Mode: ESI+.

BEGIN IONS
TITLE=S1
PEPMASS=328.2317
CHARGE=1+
284.178 7
283.174 85 C12H27O7+ loss of C2H7N
239.148 10 C10H23O6+ loss of C4H11NO
221.137 2
195.122 9 C8H19O5+
177.112 33 C8H17O4+
151.096 4 C6H15O4+
134.089 4
133.085 100 C6H13O3+
107.070 5 C4H11O3+
89.059 71 C4H9O2+
END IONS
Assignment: Tentatively CCOCCOCCOCCOCCOCCOCCO (C14H30O7, [M+NH4]+). Observed at 2.6 min.
Possible structures for C14H30O7 [M+NH4]+ (probability): CCOCCOCCOCCOCCOCCOCCO (63%); none of these (37%)

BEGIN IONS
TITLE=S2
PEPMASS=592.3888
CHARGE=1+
221.138 2
177.112 22 C8H17O4+
175.096 3
134.089 4
133.086 100 C6H13O3+
131.070 4 C6H11O3+
130.086 2
107.070 7 C4H11O3+
90.063 3
89.059 95 C4H9O2+
87.044 12 C4H7O2+
END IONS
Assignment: Ion C26H58NO13+, likely [M+NH4]+ of C26H54O13; structure open. Observed at 4.0 min.
Possible structures for C26H54O13 [M+NH4]+ (probability): CCOCCOCCOCCOCCOCCOCCOCCOCCOCCOCCOCCOCCO (43%); OCCOCCOCCOCCOCCOCCCCOCCOCCOCCOCCOCCOCCO (5%); none of these (52%)

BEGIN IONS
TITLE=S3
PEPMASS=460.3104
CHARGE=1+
415.252 7 C18H39O10+ loss of C2H7N
371.227 3
239.148 2
221.137 4
177.112 29 C8H17O4+
134.089 4
133.085 100 C6H13O3+
131.070 3
107.070 6 C4H11O3+
90.062 3
89.059 80 C4H9O2+
87.044 4
END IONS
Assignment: Tentatively PEG-10EO, CCOCCOCCOCCOCCOCCOCCOCCOCCOCCO (C20H42O10, [M+NH4]+). Observed at 3.4 min.
Possible structures for C20H42O10 [M+NH4]+ (probability): PEG-10EO, CCOCCOCCOCCOCCOCCOCCOCCOCCOCCO (55%); none of these (45%)

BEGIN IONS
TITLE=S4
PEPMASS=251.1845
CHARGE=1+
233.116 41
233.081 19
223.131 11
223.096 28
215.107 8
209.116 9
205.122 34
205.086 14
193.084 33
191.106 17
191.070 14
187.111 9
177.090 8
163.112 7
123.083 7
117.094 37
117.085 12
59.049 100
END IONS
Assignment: Composition C12H27O5+; not identified further. This scan alone may not settle the call. Observed at 4.2 min.

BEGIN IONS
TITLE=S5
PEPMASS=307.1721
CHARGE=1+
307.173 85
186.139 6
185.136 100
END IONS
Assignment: Tentative formulas, best first: C18H27O2S+ (87% of fragment height). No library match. Observed at 4.4 min.

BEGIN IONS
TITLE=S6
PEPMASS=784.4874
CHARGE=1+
177.111 17 C8H17O4+ (*CCOCCOCCOCCO)
175.095 4
133.085 89 C6H13O3+ (*CCOCCOCCO)
131.070 7 C6H11O3+
117.090 3
107.070 8 C4H11O3+ (*OCCOCCO)
89.059 100 C4H9O2+ (*CCOCCO)
87.044 19 C4H7O2+
END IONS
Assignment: Likely HO-PEG17-OH, OCCOCCOCCOCCOCCOCCOCCOCCOCCOCCOCCOCCOCCOCCOCCOCCOCCO (C34H70O18, [M+NH4]+). Observed at 4.6 min.
Possible structures for C34H70O18 [M+NH4]+ (probability): HO-PEG17-OH, OCCOCCOCCOCCOCCOCCOCCOCCOCCOCCOCCOCCOCCOCCOCCOCCOCCO (87%); none of these (13%)

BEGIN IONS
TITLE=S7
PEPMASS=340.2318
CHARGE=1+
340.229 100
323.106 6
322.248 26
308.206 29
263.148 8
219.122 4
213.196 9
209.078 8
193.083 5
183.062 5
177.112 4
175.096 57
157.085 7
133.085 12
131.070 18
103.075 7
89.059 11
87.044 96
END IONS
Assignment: Precursor loses CH4O to 308.206. Low-mass fragments fit 133.085 C6H13O3+, 131.070 C6H11O3+, 103.075 C5H11O2+, 89.059 C4H9O2+, 87.044 C4H7O2+. Tentative formulas, best first: C15H34NO7+ (66% of fragment height). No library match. Observed at 3.6 min.

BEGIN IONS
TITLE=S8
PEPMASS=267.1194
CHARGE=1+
267.120 100 precursor
249.131 2
249.110 5
231.099 2
221.115 2
221.080 1
209.078 23 C9H14NaO4+ loss of C3H6O
207.100 1 C12H15O3+ loss of H5NaO2
207.063 4 C9H12NaO4+ loss of C3H8O
205.119 1 C11H18NaO2+ loss of CH2O3
203.105 1
197.099 2
196.095 1
191.067 2 C9H12NaO3+ loss of C3H8O2
179.104 11 C9H16NaO2+ loss of C3H4O3
161.095 1 C11H13O+
123.041 2 C5H8NaO2+
89.059 1 C4H9O2+
END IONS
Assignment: Ion C12H20NaO5+, likely [M+Na]+ of C12H20O5; structure open. Observed at 3.4 min.

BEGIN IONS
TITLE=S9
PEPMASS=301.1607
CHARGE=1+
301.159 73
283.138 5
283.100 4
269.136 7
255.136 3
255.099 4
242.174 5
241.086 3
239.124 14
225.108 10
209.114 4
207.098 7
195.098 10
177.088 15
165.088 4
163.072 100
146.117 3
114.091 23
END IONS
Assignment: No formula scored well. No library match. Observed at 4.4 min.

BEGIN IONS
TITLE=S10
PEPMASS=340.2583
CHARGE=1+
340.258 100 precursor
323.251 22
322.248 87 C18H32N3O2+ loss of H2O
228.178 2
227.175 14 C12H23N2O2+
226.191 2
210.167 2
209.164 13 C12H21N2O+
209.078 3
114.091 2
96.080 2
END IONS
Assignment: Likely O=C1CCCCCNC(=O)CCCCCNC(=O)CCCCCN1 (C18H33N3O3, [M+H]+). Likely class: Lactams. Observed at 3.3 min.
Possible structures for C18H33N3O3 [M+H]+ (probability): O=C1CCCCCNC(=O)CCCCCNC(=O)CCCCCN1 (75%); none of these (25%)

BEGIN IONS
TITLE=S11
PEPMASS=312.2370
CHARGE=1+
280.174 11
267.179 7 C12H27O6+ loss of C2H7N
263.148 8
177.112 2
175.096 44
157.085 5 C8H13O3+
133.085 7 C6H13O3+
131.070 16 C6H11O3+
117.090 6 C6H13O2+
89.059 8 C4H9O2+
87.044 100 C4H7O2+
73.064 2
END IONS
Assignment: Ion C14H34NO6+, likely [M+NH4]+ of C14H30O6; structure open. Observed at 3.6 min.

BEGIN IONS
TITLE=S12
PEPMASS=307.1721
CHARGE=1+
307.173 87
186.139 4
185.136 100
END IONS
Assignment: Tentative formulas, best first: C18H27O2S+ (85% of fragment height). Top candidate: [M+H]+ of C18H26O2S. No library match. Observed at 4.4 min.

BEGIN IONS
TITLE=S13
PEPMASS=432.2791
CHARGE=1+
415.253 4
221.138 3
177.112 24 C8H17O4+ (*CCOCCOCCOCCO)
151.096 2
134.089 3
133.085 100 C6H13O3+ (*CCOCCOCCO)
131.070 3
107.070 7 C4H11O3+ (*OCCOCCO)
89.059 84 C4H9O2+ (*CCOCCO)
87.044 4 C4H7O2+
END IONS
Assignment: Likely Nonaethylene glycol, OCCOCCOCCOCCOCCOCCOCCOCCOCCO (C18H38O10, [M+NH4]+). Observed at 3.4 min.
Possible structures for C18H38O10 [M+NH4]+ (probability): Nonaethylene glycol, OCCOCCOCCOCCOCCOCCOCCOCCOCCO (88%); none of these (12%)

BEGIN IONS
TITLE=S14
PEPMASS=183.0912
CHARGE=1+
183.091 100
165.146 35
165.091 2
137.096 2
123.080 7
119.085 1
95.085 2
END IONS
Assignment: Ion formula probably C12H11N2+. May be an in-source fragment. Observed at 3.1 min.

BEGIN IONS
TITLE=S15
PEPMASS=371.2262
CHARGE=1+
177.111 14 C8H17O4+
134.089 3
133.085 82 C6H13O3+
107.070 8 C4H11O3+
90.062 3
89.059 100 C4H9O2+
87.044 4 C4H7O2+
END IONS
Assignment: Tentatively Octaethylene glycol, OCCOCCOCCOCCOCCOCCOCCOCCO (C16H34O9, [M+H]+). Observed at 3.2 min.
Possible structures for C16H34O9 [M+H]+ (probability): Octaethylene glycol, OCCOCCOCCOCCOCCOCCOCCOCCO (57%); none of these (43%)

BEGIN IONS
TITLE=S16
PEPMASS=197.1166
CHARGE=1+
179.106 100 C11H15O2+ loss of H2O
179.069 2
169.133 10
169.101 2
161.095 18 C11H13O+ loss of 2 H2O
151.111 4 C10H15O+ loss of CH2O2
151.074 3
143.081 10
137.096 4 C9H13O+ loss of C2H4O2
137.059 3
135.116 40 C10H15+ loss of CH2O3
133.101 9 C10H13+ loss of CH2O2 + H2O
107.085 10 C8H11+ loss of C3H6O3
98.059 3
72.080 14
END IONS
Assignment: [M+H]+ of C11H16O3; a weak lead is Loliolide, CC1(C)CC(O)CC2(C)OC(=O)C=C12 or something close to it. Observed at 4.3 min.
Possible structures for C11H16O3 [M+H]+ (probability): Loliolide, CC1(C)CC(O)CC2(C)OC(=O)C=C12 (40%); none of these (60%)

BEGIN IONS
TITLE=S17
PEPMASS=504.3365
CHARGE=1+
459.278 4
221.138 3
177.112 27 C8H17O4+
175.096 2
151.096 2
134.089 3
133.086 100 C6H13O3+
131.070 5 C6H11O3+
107.070 7 C4H11O3+
90.063 2
89.059 84 C4H9O2+
87.044 7 C4H7O2+
END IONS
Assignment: Tentatively CCOCCOCCOCCOCCOCCOCCOCCOCCOCCOCCO (C22H46O11, [M+NH4]+). Observed at 3.6 min.
Possible structures for C22H46O11 [M+NH4]+ (probability): CCOCCOCCOCCOCCOCCOCCOCCOCCOCCOCCO (64%); OCCOCCOCCOCCOCCCCOCCOCCOCCOCCOCCO (3%); none of these (33%)

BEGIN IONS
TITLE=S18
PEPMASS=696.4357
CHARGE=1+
177.111 20 C8H17O4+ (*CCOCCOCCOCCO)
133.085 100 C6H13O3+ (*CCOCCOCCO)
131.070 6 C6H11O3+
107.069 9 C4H11O3+ (*OCCOCCO)
89.059 96 C4H9O2+ (*CCOCCO)
87.043 15 C4H7O2+
END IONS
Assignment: Likely HO-PEG15-OH, OCCOCCOCCOCCOCCOCCOCCOCCOCCOCCOCCOCCOCCOCCOCCO (C30H62O16, [M+NH4]+). Likely class: Organooxygen compounds. Observed at 4.4 min.
Possible structures for C30H62O16 [M+NH4]+ (probability): HO-PEG15-OH, OCCOCCOCCOCCOCCOCCOCCOCCOCCOCCOCCOCCOCCOCCOCCO (89%); none of these (11%)

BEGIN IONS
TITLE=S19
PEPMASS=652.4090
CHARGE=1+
177.111 21 C8H17O4+ (*CCOCCOCCOCCO)
133.085 100 C6H13O3+ (*CCOCCOCCO)
131.070 9 C6H11O3+
107.070 9 C4H11O3+ (*OCCOCCO)
89.059 97 C4H9O2+ (*CCOCCO)
87.044 17 C4H7O2+
END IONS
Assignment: Likely HO-PEG14-OH, OCCOCCOCCOCCOCCOCCOCCOCCOCCOCCOCCOCCOCCOCCO (C28H58O15, [M+NH4]+). Observed at 4.3 min.
Possible structures for C28H58O15 [M+NH4]+ (probability): HO-PEG14-OH, OCCOCCOCCOCCOCCOCCOCCOCCOCCOCCOCCOCCOCCOCCO (86%); none of these (14%)

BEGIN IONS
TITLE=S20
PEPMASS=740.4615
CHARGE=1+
643.673 3
382.194 3
177.112 17 C8H17O4+ (*CCOCCOCCOCCO)
175.096 5 C8H15O4+
151.097 3
133.085 88 C6H13O3+ (*CCOCCOCCO)
131.070 6 C6H11O3+
117.091 4 C6H13O2+
107.069 9 C4H11O3+ (*OCCOCCO)
89.059 100 C4H9O2+ (*CCOCCO)
87.043 16 C4H7O2+
END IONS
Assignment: Likely HO-PEG16-OH, OCCOCCOCCOCCOCCOCCOCCOCCOCCOCCOCCOCCOCCOCCOCCOCCO (C32H66O17, [M+NH4]+). Observed at 4.5 min.
Possible structures for C32H66O17 [M+NH4]+ (probability): HO-PEG16-OH, OCCOCCOCCOCCOCCOCCOCCOCCOCCOCCOCCOCCOCCOCCOCCOCCO (84%); none of these (16%)

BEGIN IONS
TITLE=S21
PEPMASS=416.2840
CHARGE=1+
372.229 2
371.226 18 C16H35O9+ loss of C2H7N
327.200 4 C14H31O8+ loss of C4H11NO
283.174 5 C12H27O7+
239.147 3
221.137 3
177.112 31 C8H17O4+
151.096 2
134.089 4
133.085 100 C6H13O3+
131.070 2
107.070 6 C4H11O3+
90.063 2
89.059 71 C4H9O2+
87.044 3
END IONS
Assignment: Ion C18H42NO9+, likely [M+NH4]+ of C18H38O9; structure open. Observed at 3.1 min.
Possible structures for C18H38O9 [M+NH4]+ (probability): 3,6,9,12,15,18,21,24-octaoxahexacosan-1-ol, CCOCCOCCOCCOCCOCCOCCOCCOCCO (41%); none of these (59%)

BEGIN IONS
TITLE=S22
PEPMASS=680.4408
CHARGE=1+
182.190 4 C12H24N+
177.111 19 C8H17O4+
175.096 3
151.096 2
133.085 100 C6H13O3+
131.069 5 C6H11O3+
130.085 2
107.069 8 C4H11O3+
89.059 99 C4H9O2+
87.043 14 C4H7O2+
END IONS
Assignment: Ion C30H66NO15+, likely [M+NH4]+ of C30H62O15; structure open. Observed at 4.3 min.
Possible structures for C30H62O15 [M+NH4]+ (probability): CCOCCOCCOCCOCCOCCOCCOCCOCCOCCOCCOCCOCCOCCOCCO (43%); OCCOCCOCCOCCOCCOCCOCCCCOCCOCCOCCOCCOCCOCCOCCO (17%); none of these (40%)

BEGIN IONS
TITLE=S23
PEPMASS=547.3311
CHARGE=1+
177.112 12 C8H17O4+ (*CCOCCOCCOCCO)
133.086 79 C6H13O3+ (*CCOCCOCCO)
131.070 5 C6H11O3+
107.070 8 C4H11O3+ (*OCCOCCO)
89.059 100 C4H9O2+ (*CCOCCO)
87.044 11 C4H7O2+
END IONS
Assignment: Likely dodecaethylene glycol, OCCOCCOCCOCCOCCOCCOCCOCCOCCOCCOCCOCCO (C24H50O13, [M+H]+). Observed at 4.0 min.
Possible structures for C24H50O13 [M+H]+ (probability): dodecaethylene glycol, OCCOCCOCCOCCOCCOCCOCCOCCOCCOCCOCCOCCO (84%); none of these (16%)

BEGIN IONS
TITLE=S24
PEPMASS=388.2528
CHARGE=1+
371.226 11 C16H35O9+ loss of NH3
327.200 4
283.174 4
239.148 2
221.137 3
177.111 27 C8H17O4+ (*CCOCCOCCOCCO)
151.096 3
133.085 100 C6H13O3+ (*CCOCCOCCO)
131.070 2
107.070 7 C4H11O3+ (*OCCOCCO)
89.059 83 C4H9O2+ (*CCOCCO)
87.043 3
END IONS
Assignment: Likely Octaethylene glycol, OCCOCCOCCOCCOCCOCCOCCOCCO (C16H34O9, [M+NH4]+). Observed at 3.1 min.
Possible structures for C16H34O9 [M+NH4]+ (probability): Octaethylene glycol, OCCOCCOCCOCCOCCOCCOCCOCCO (89%); none of these (11%)

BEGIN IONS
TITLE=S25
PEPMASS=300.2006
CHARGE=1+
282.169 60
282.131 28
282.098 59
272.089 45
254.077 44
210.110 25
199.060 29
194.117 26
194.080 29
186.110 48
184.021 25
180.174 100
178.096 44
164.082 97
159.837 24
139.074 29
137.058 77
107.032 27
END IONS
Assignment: Composition C12H30NO7+; not identified further. This scan alone may not settle the call. Observed at 2.7 min.

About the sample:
Source given for the study: environmental samples
Acquired on: LTQ Orbitrap Elite
Material: sea spray aerosol on filter
Dataset: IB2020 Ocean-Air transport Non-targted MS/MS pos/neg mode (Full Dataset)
